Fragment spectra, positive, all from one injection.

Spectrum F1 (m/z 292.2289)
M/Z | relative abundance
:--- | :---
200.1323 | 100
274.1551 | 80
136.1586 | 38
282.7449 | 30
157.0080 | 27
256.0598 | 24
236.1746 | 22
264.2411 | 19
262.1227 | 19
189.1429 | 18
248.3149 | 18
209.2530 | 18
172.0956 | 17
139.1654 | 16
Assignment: Tentative composition C18H30NO2+. Much of the strong signal is not assigned to this ion. Retention 2.4 min.

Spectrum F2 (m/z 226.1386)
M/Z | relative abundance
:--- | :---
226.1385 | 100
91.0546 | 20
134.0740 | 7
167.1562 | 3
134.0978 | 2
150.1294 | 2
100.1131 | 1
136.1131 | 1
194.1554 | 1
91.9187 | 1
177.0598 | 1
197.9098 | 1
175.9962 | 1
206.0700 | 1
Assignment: Fragments with one fitting formula: 136.1131 C9H14N+, 100.1131 C6H14N+, 91.0546 C7H7+. Commonly read as 91.0546 (benzyl or tropylium), though other structures fit. No formula scored well. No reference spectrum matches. Retention 2.9 min.

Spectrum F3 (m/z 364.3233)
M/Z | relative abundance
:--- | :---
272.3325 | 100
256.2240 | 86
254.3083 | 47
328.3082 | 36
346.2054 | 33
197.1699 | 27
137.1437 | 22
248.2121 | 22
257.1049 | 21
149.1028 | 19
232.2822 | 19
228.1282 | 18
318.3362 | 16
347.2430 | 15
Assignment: Tentative composition C23H42NO2+. This scan alone may not settle the call. Much of the strong signal is not assigned to this ion. Retention 3.0 min.

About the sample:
Organism or sample type: Homo sapiens
Acquired on: LTQ Orbitrap Velos
Treatment: viral protein S plasmid
Strain: HEK293T
Time: 48 h
Material: cells
Project: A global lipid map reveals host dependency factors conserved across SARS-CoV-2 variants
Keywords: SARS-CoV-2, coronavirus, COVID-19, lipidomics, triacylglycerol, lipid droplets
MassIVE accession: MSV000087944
